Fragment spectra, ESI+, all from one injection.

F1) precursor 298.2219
MZ=85.0298 | I=5 | ion=C4H5O2+
MZ=87.0454 | I=25 | ion=C4H7O2+
MZ=88.0405 | I=10
MZ=89.0603 | I=100 | ion=C4H9O2+
MZ=103.0394 | I=56 | ion=C4H7O3+
MZ=103.0769 | I=68 | ion=C5H11O2+
MZ=104.0796 | I=6
MZ=106.0665 | I=7
MZ=107.0716 | I=8 | ion=C4H11O3+
MZ=109.0777 | I=27
MZ=117.0484 | I=5
MZ=117.0565 | I=27
MZ=123.0919 | I=55
MZ=124.0965 | I=7
MZ=133.0860 | I=74
MZ=135.0661 | I=5 | ion=C5H11O4+
MZ=147.0668 | I=6 | ion=C6H11O4+
MZ=147.1036 | I=22
MZ=149.0710 | I=47
MZ=150.0765 | I=23
MZ=151.0775 | I=6
MZ=151.0887 | I=20
MZ=156.1404 | I=36
MZ=177.1143 | I=22
MZ=193.0970 | I=4
MZ=213.7613 | I=5
MZ=238.2204 | I=5
MZ=253.1647 | I=65 | ion=C11H25O6+ (loss of C2H7N)
MZ=254.1723 | I=6
MZ=263.1161 | I=25
MZ=283.1800 | I=22
MZ=298.2251 | I=10 | ion=precursor
Assignment: Tentative composition C13H32NO6+. Retention 1.7 min.

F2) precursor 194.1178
MZ=82.9345 | I=1
MZ=83.0867 | I=1
MZ=84.9610 | I=1
MZ=89.0603 | I=8
MZ=93.0714 | I=1
MZ=107.0498 | I=4 | ion=C7H7O+ (loss of C4H9NO)
MZ=109.9591 | I=3
MZ=113.9647 | I=1
MZ=118.9562 | I=1
MZ=121.1023 | I=1
MZ=123.0933 | I=1
MZ=131.9526 | I=1
MZ=133.0872 | I=1
MZ=135.0441 | I=52 | ion=C8H7O2+ (loss of C3H9N)
MZ=136.0478 | I=5
MZ=138.0663 | I=8
MZ=141.9724 | I=2
MZ=142.9802 | I=3
MZ=149.0611 | I=1
MZ=149.0729 | I=5
MZ=149.9630 | I=1
MZ=154.9438 | I=3
MZ=155.9762 | I=1
MZ=170.9164 | I=3
MZ=170.9731 | I=6
MZ=172.9525 | I=7
MZ=172.9782 | I=1
MZ=175.0887 | I=1
MZ=176.0927 | I=1
MZ=177.0686 | I=5
MZ=179.0524 | I=1
MZ=183.9140 | I=1
MZ=188.9246 | I=12
MZ=190.9632 | I=5
MZ=194.1176 | I=100 | ion=precursor
Assignment: Composition C11H16NO2+; not identified further. A better scan would help confirm this. Retention 1.7 min.

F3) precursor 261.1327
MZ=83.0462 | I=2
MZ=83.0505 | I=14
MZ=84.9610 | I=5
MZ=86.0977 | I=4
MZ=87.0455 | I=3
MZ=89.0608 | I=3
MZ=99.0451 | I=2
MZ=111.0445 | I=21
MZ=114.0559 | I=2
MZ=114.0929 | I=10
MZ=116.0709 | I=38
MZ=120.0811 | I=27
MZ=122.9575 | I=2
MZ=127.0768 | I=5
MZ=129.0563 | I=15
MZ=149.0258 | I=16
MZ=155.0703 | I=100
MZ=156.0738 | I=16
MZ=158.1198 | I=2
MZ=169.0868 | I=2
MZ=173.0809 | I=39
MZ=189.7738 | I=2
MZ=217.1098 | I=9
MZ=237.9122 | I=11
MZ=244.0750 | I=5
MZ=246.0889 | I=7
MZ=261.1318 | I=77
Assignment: Low-mass fragments fit 127.0768 C7H11O2+, 120.0811 C8H10N+, 116.0709 C5H10NO2+, 114.0929 C6H12NO+, 83.0505 C5H7O+. Retention 1.7 min.

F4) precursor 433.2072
MZ=83.0498 | I=7 | ion=C5H7O+
MZ=83.0862 | I=2
MZ=89.0239 | I=1
MZ=101.0602 | I=2
MZ=111.0444 | I=13 | ion=C6H7O2+
MZ=113.0599 | I=2
MZ=127.0756 | I=5 | ion=C7H11O2+
MZ=129.0548 | I=4 | ion=C6H9O3+
MZ=155.0703 | I=100
MZ=156.0737 | I=10
MZ=173.0809 | I=22
MZ=174.0842 | I=2
MZ=199.0966 | I=2
MZ=217.1071 | I=16 | ion=C10H17O5+
MZ=218.1104 | I=2
MZ=261.1332 | I=2
MZ=345.1545 | I=2
MZ=389.1806 | I=9 | ion=C18H29O9+ (loss of C2H4O)
MZ=390.1841 | I=2
MZ=433.2070 | I=33 | ion=precursor
Assignment: [M+H]+ of C20H32O10; best candidate, uncertain: 1,4,7,14,17,20-hexaoxacyclohexacosane-8,13,21,26-tetrone, O=C1CCCCC(=O)OCCOCCOC(=O)CCCCC(=O)OCCOCCO1. Retention 1.7 min.
Candidates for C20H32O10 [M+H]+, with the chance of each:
1,4,7,14,17,20-hexaoxacyclohexacosane-8,13,21,26-tetrone, O=C1CCCCC(=O)OCCOCCOC(=O)CCCCC(=O)OCCOCCO1: 67%
other: 33%

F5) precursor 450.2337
MZ=83.0497 | I=4 | ion=C5H7O+
MZ=83.0866 | I=1
MZ=89.0247 | I=1
MZ=101.0612 | I=1
MZ=111.0445 | I=14 | ion=C6H7O2+
MZ=127.0769 | I=3
MZ=129.0563 | I=4
MZ=155.0703 | I=100
MZ=156.0737 | I=10
MZ=173.0808 | I=23
MZ=174.0867 | I=3
MZ=199.0987 | I=1
MZ=217.1070 | I=19 | ion=C10H17O5+
MZ=218.1140 | I=3
MZ=261.1372 | I=1
MZ=345.1616 | I=3
MZ=389.1806 | I=9 | ion=C18H29O9+ (loss of C2H7NO)
MZ=390.1915 | I=3
MZ=433.1497 | I=3
MZ=433.2068 | I=69 | ion=C20H33O10+ (loss of NH3)
MZ=434.2103 | I=19
MZ=435.2185 | I=3
Assignment: Likely 1,4,7,14,17,20-hexaoxacyclohexacosane-8,13,21,26-tetrone, O=C1CCCCC(=O)OCCOCCOC(=O)CCCCC(=O)OCCOCCO1 (C20H32O10, [M+NH4]+). Retention 1.7 min.
Candidates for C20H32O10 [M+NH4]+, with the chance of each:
1,4,7,14,17,20-hexaoxacyclohexacosane-8,13,21,26-tetrone, O=C1CCCCC(=O)OCCOCCOC(=O)CCCCC(=O)OCCOCCO1: 74%
other: 26%

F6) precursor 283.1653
MZ=86.0976 | I=1
MZ=87.0454 | I=4
MZ=89.0602 | I=42
MZ=90.0644 | I=3
MZ=103.0394 | I=13 | ion=C4H7O3+
MZ=103.0769 | I=17 | ion=C5H11O2+
MZ=106.0655 | I=7 | ion=C7H8N+
MZ=117.0549 | I=12 | ion=C5H9O3+
MZ=117.0926 | I=8 | ion=C6H13O2+
MZ=121.0785 | I=1
MZ=121.0875 | I=4
MZ=123.0932 | I=3
MZ=124.0759 | I=6 | ion=C7H10NO+
MZ=133.0860 | I=33
MZ=134.0487 | I=1
MZ=135.1031 | I=2
MZ=147.1034 | I=4 | ion=C7H15O3+
MZ=149.0710 | I=100 | ion=C8H9N2O+
MZ=150.0747 | I=11
MZ=151.0985 | I=1
MZ=161.0833 | I=3
MZ=163.1251 | I=4
MZ=166.0755 | I=3
MZ=167.0815 | I=35 | ion=C8H11N2O2+
MZ=168.0871 | I=3
MZ=177.1121 | I=5
MZ=189.1036 | I=2
MZ=207.1127 | I=54 | ion=C11H15N2O2+ (loss of C3H8O2)
MZ=208.1161 | I=8
MZ=209.1406 | I=2
MZ=239.1490 | I=28
MZ=240.1568 | I=3
MZ=249.1135 | I=1
MZ=249.1323 | I=5
MZ=253.1676 | I=1
MZ=267.1444 | I=7
Assignment: Tentative composition C14H23N2O4+. Retention 1.7 min.

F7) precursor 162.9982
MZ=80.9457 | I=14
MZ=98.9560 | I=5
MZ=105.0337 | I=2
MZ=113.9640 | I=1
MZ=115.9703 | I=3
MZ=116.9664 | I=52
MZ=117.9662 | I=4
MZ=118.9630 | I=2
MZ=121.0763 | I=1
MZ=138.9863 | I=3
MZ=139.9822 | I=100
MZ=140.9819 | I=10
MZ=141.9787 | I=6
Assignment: Reads as inorganic or metal-containing ion. Retention 1.7 min.

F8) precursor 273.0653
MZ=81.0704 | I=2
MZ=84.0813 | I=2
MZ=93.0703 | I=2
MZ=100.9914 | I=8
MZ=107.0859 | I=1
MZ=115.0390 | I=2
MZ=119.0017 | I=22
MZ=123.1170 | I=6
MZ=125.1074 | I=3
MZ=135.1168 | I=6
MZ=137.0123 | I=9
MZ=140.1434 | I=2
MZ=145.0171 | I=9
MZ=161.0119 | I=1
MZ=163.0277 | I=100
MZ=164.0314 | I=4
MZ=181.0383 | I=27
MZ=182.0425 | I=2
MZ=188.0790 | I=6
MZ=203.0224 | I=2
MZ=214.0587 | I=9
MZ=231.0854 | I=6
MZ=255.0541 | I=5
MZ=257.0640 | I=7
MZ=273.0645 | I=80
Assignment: Tentative formulas, best first: C9H13N4O4S+ (score 0.51, explains 74%). Top candidate: [M+H]+ of C9H12N4O4S. Retention 1.8 min.

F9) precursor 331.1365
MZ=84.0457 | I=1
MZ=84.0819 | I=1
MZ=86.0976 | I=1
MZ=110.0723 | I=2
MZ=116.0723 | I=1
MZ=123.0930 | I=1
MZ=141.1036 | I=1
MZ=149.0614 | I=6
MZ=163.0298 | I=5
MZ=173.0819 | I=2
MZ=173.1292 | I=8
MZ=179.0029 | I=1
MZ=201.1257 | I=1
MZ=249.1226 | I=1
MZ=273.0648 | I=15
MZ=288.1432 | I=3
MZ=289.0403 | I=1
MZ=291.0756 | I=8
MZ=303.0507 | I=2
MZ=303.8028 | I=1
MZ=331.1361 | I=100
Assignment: Composition C13H24NaO8+; not identified further. This ion alone may not settle the call. Retention 1.8 min.

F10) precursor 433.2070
MZ=83.0497 | I=7 | ion=C5H7O+
MZ=83.0861 | I=2
MZ=89.0237 | I=1
MZ=101.0601 | I=2
MZ=111.0443 | I=15 | ion=C6H7O2+
MZ=112.0476 | I=1
MZ=113.0600 | I=2
MZ=127.0755 | I=5 | ion=C7H11O2+
MZ=129.0547 | I=4 | ion=C6H9O3+
MZ=137.0597 | I=1
MZ=155.0702 | I=100
MZ=156.0736 | I=10
MZ=173.0808 | I=21
MZ=174.0843 | I=2
MZ=199.0963 | I=2
MZ=217.1069 | I=16 | ion=C10H17O5+
MZ=218.1103 | I=2
MZ=261.1331 | I=2
MZ=345.1542 | I=2
MZ=389.1802 | I=8 | ion=C18H29O9+ (loss of C2H4O)
MZ=390.1844 | I=2
MZ=433.2068 | I=34 | ion=precursor
Assignment: [M+H]+ of C20H32O10; best candidate, uncertain: 1,4,7,14,17,20-hexaoxacyclohexacosane-8,13,21,26-tetrone, O=C1CCCCC(=O)OCCOCCOC(=O)CCCCC(=O)OCCOCCO1. Retention 1.8 min.
Candidates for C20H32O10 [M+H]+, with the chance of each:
1,4,7,14,17,20-hexaoxacyclohexacosane-8,13,21,26-tetrone, O=C1CCCCC(=O)OCCOCCOC(=O)CCCCC(=O)OCCOCCO1: 67%
other: 33%

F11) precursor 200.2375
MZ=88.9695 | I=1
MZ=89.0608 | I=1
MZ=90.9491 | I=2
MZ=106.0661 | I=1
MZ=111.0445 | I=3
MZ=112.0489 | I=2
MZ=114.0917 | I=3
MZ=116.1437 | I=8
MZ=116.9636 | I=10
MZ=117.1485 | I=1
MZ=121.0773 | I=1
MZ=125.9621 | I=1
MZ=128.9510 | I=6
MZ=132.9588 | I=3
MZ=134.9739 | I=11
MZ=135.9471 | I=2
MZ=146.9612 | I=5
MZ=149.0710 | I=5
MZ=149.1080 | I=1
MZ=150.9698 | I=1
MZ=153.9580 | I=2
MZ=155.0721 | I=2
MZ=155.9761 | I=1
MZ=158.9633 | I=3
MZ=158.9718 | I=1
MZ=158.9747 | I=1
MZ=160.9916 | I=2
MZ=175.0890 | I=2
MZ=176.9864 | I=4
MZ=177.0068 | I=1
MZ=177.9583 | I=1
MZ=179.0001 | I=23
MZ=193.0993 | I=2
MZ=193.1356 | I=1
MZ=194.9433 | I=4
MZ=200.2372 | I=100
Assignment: Tentative composition C13H30N+. Retention 1.8 min.

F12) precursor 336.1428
MZ=86.0975 | I=4 | ion=C5H12N+
MZ=87.0454 | I=3 | ion=C4H7O2+
MZ=89.0604 | I=3
MZ=103.0403 | I=4
MZ=114.0566 | I=16 | ion=C5H8NO2+
MZ=158.0826 | I=3
MZ=158.9435 | I=2
MZ=177.0440 | I=3
MZ=206.0778 | I=5
MZ=208.0931 | I=2
MZ=214.0621 | I=11
MZ=216.8216 | I=2
MZ=219.1759 | I=2
MZ=240.0685 | I=3
MZ=291.0851 | I=5 | ion=C14H12N4NaO2+ (loss of C2H7N)
MZ=291.1163 | I=17
MZ=319.1220 | I=3
MZ=336.1430 | I=100 | ion=precursor
Assignment: Tentative composition C16H19N5NaO2+. A better scan would help confirm this. Retention 1.8 min.

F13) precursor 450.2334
MZ=83.0497 | I=4 | ion=C5H7O+
MZ=101.0600 | I=2
MZ=111.0444 | I=12 | ion=C6H7O2+
MZ=113.0597 | I=2
MZ=127.0753 | I=4
MZ=129.0551 | I=3
MZ=155.0703 | I=100
MZ=156.0737 | I=9
MZ=173.0809 | I=23
MZ=174.0844 | I=2
MZ=199.0959 | I=3
MZ=217.1069 | I=17 | ion=C10H17O5+
MZ=218.1107 | I=2
MZ=261.1332 | I=2
MZ=345.1545 | I=2
MZ=389.1808 | I=10 | ion=C18H29O9+ (loss of C2H7NO)
MZ=390.1846 | I=2
MZ=433.2068 | I=73 | ion=C20H33O10+ (loss of NH3)
MZ=434.2104 | I=21
MZ=435.2126 | I=2
Assignment: Likely 1,4,7,14,17,20-hexaoxacyclohexacosane-8,13,21,26-tetrone, O=C1CCCCC(=O)OCCOCCOC(=O)CCCCC(=O)OCCOCCO1 (C20H32O10, [M+NH4]+). Retention 1.8 min.
Candidates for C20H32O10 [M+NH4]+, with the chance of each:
1,4,7,14,17,20-hexaoxacyclohexacosane-8,13,21,26-tetrone, O=C1CCCCC(=O)OCCOCCOC(=O)CCCCC(=O)OCCOCCO1: 74%
other: 26%

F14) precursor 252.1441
MZ=83.0497 | I=6 | ion=C5H7O+
MZ=85.0653 | I=2
MZ=89.0602 | I=12 | ion=C4H9O2+
MZ=100.9912 | I=1
MZ=101.0601 | I=18 | ion=C5H9O2+
MZ=103.0757 | I=8 | ion=C5H11O2+
MZ=107.0706 | I=5 | ion=C4H11O3+
MZ=111.0443 | I=39 | ion=C6H7O2+
MZ=112.0476 | I=2
MZ=119.0018 | I=3
MZ=126.0439 | I=5
MZ=127.0756 | I=1
MZ=129.0547 | I=19 | ion=C6H9O3+
MZ=133.0860 | I=3
MZ=145.0170 | I=2
MZ=147.0652 | I=7 | ion=C6H11O4+
MZ=147.1016 | I=2
MZ=149.0709 | I=4
MZ=155.0702 | I=42
MZ=156.0735 | I=3
MZ=163.0277 | I=15
MZ=166.0973 | I=2
MZ=173.0808 | I=93
MZ=174.0841 | I=9
MZ=175.0503 | I=2
MZ=181.0382 | I=4
MZ=190.0673 | I=1
MZ=192.0767 | I=18
MZ=193.0799 | I=2
MZ=199.0964 | I=7 | ion=C10H15O4+ (loss of 2 H2O + NH3)
MZ=209.1034 | I=2
MZ=217.1070 | I=100 | ion=C10H17O5+ (loss of H2O + NH3)
MZ=218.0560 | I=5
MZ=218.1103 | I=13
MZ=235.0824 | I=8
MZ=235.1172 | I=2
Assignment: Tentatively 6-[2-(2-hydroxyethoxy)ethoxy]-6-oxohexanoic acid, O=C(O)CCCCC(=O)OCCOCCO or a related isomer (C10H18O6, [M+NH4]+). Retention 1.8 min.
Candidates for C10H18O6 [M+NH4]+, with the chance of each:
6-[2-(2-hydroxyethoxy)ethoxy]-6-oxohexanoic acid, O=C(O)CCCCC(=O)OCCOCCO: 41%
bis(2-hydroxyethyl) hexanedioate, O=C(CCCCC(=O)OCCO)OCCO: 22%
bis(2-hydroxyethyl) 3-methylpentanedioate, CC(CC(=O)OCCO)CC(=O)OCCO: 4%
other: 33%

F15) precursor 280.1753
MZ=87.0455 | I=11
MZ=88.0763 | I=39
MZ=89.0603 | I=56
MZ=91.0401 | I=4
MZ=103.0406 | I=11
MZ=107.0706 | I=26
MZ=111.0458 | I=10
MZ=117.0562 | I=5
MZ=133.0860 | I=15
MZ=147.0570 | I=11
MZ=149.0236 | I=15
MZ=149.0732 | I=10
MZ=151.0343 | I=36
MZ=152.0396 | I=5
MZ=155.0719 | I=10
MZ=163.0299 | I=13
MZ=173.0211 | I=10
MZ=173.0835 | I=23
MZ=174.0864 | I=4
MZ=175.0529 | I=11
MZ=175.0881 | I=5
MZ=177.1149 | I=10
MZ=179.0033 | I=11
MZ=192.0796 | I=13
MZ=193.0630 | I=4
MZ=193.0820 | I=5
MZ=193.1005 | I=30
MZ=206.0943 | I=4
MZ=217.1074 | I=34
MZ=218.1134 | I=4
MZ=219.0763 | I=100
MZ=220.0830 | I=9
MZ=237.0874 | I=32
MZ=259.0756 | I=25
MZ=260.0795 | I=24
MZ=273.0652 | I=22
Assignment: Tentative composition C12H26NO6+. A better scan would help confirm this. Some main peaks are unassigned, so the spectrum may be mixed. Retention 1.8 min.

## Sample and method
Organism: Homo sapiens
Acquired on: Q Exactive
Study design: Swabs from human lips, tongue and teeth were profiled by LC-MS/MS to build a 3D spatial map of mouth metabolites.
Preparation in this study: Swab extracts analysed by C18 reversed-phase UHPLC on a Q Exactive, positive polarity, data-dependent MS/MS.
Method: C18 RP-UHPLC, Q Exactive, positive mode
Material: mouth swab
Dataset: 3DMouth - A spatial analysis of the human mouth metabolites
